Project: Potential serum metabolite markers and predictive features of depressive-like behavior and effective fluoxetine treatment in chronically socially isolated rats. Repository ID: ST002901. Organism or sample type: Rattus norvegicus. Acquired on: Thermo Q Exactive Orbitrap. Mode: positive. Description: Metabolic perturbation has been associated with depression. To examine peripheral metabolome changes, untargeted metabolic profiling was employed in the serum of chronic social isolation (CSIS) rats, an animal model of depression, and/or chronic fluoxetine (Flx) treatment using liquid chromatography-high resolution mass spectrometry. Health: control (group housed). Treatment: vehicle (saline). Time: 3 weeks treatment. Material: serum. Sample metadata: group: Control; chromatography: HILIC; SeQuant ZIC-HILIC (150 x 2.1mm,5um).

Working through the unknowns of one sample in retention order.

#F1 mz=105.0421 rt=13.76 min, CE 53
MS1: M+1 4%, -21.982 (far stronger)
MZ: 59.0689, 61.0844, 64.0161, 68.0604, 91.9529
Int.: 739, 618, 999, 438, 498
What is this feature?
Tentative composition C4H6N2Na+.

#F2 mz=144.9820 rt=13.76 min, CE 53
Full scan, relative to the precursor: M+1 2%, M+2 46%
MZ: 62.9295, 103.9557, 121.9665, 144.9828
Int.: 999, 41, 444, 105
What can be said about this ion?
Reads as inorganic or metal-containing ion.

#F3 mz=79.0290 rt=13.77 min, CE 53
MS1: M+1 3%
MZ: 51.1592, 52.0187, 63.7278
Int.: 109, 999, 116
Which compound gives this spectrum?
Ion C4H3N2+, likely [M+H]+ of C4H2N2; structure open. This scan alone may not settle the call.
Assigned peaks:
  52.0187 C3H2N+ (loss of HCN)
Structure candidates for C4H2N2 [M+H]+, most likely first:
  fumaronitrile, N#CC=CC#N: 0.10
  other: 0.90

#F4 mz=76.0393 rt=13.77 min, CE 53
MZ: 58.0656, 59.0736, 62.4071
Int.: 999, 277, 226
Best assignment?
The ion is C2H6NO2+. Some main peaks are unassigned, so the spectrum may be mixed.

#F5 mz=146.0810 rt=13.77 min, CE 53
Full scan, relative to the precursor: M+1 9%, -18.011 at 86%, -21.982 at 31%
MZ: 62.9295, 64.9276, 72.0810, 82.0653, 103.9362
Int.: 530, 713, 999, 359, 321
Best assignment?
Ion C6H12NO3+, likely [M+H]+ of C6H11NO3; structure open. Some main peaks are unassigned, so the spectrum may be mixed.

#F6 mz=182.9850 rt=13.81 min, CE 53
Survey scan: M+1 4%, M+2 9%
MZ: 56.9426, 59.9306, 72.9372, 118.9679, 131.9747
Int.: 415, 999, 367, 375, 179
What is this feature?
Reads as inorganic or metal-containing ion.

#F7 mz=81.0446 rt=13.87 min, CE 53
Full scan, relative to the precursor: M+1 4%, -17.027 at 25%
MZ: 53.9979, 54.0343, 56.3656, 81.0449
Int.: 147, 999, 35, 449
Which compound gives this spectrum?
Ion C4H5N2+, likely [M+H]+ of C4H4N2; structure open.
Assigned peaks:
  81.0449 precursor
  54.0343 C3H4N+ (loss of HCN)
Structure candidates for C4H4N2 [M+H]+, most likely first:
  Pyrimidine, c1cncnc1: 0.29
  Pyridazine, c1ccnnc1: 0.07
  Pyrazine, c1cnccn1: 0.07
  other: 0.57

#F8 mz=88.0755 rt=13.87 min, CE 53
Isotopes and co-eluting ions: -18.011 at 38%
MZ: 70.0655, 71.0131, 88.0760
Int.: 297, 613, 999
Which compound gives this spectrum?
Ion C4H10NO+, likely [M+H]+ of C4H9NO; structure open.

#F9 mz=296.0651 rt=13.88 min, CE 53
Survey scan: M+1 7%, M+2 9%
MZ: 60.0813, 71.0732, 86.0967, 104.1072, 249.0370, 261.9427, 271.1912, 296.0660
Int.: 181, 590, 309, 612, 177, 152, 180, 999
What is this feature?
[M+K]+ of C8H20NO6P, probably Glycero-3-phosphocholine, C[N+](C)(C)CCOP(=O)([O-])OCC(O)CO. Likely class: Glycerophospholipids.
Assigned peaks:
  296.0660 precursor
  104.1072 C5H14NO+ choline
  86.0967 C5H12N+
  60.0813 C3H10N+ protonated trimethylamine
Structure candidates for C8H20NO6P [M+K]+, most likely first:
  Glycero-3-phosphocholine, C[N+](C)(C)CCOP(=O)([O-])OCC(O)CO: 0.84
  other: 0.16

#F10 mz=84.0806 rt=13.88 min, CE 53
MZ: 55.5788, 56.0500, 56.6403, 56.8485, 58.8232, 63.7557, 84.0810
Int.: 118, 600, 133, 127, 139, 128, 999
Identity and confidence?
The ion is C5H10N+. This scan alone may not settle the call. The spectrum may be mixed.

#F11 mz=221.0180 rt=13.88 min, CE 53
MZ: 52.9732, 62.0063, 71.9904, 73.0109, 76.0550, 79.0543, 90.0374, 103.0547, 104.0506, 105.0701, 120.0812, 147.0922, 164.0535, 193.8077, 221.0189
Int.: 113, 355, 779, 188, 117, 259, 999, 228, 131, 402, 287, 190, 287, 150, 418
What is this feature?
Unknown. The spectrum may be mixed.

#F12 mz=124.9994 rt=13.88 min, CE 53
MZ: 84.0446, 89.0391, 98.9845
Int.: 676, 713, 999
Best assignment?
Tentative composition C2H6O4P+. This scan alone may not settle the call. The spectrum may be mixed.

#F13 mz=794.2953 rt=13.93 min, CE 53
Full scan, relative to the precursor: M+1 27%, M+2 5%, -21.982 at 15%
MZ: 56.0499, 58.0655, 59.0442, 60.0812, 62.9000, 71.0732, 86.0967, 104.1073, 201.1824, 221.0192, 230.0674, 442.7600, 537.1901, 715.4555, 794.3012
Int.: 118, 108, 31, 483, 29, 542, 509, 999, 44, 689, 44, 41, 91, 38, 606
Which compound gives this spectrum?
No confident match or formula.

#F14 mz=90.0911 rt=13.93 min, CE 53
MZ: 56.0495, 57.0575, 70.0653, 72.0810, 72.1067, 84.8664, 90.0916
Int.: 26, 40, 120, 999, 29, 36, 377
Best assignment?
Tentatively Dimethylethanolamine, CN(C)CCO (C4H11NO, [M+H]+). Likely class: Organonitrogen compounds. The spectrum may be mixed.
Assigned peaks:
  90.0916 precursor
  72.0810 C4H10N+ (loss of H2O)
Structure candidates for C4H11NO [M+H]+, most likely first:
  Dimethylethanolamine, CN(C)CCO: 0.58
  other: 0.42

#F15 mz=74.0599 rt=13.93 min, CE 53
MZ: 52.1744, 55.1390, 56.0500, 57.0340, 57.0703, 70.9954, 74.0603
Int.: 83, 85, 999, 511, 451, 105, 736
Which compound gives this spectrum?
Tentatively Aminoacetone, CC(=O)CN (C3H7NO, [M+H]+). The spectrum may be mixed.
Assigned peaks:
  74.0603 precursor
  57.0340 C3H5O+ (loss of NH3)
  56.0500 C3H6N+ (loss of H2O)
Structure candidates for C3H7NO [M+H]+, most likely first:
  Aminoacetone, CC(=O)CN: 0.51
  other: 0.49

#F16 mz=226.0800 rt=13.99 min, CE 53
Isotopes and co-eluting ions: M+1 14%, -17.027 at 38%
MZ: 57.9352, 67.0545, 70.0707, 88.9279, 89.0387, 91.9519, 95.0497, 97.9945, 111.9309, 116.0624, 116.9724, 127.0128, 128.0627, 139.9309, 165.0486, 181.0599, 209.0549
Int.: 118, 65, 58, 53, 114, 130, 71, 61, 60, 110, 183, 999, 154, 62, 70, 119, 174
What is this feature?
The ion is C12H15ClNO+. The selected precursor is its M+2 isotope peak.
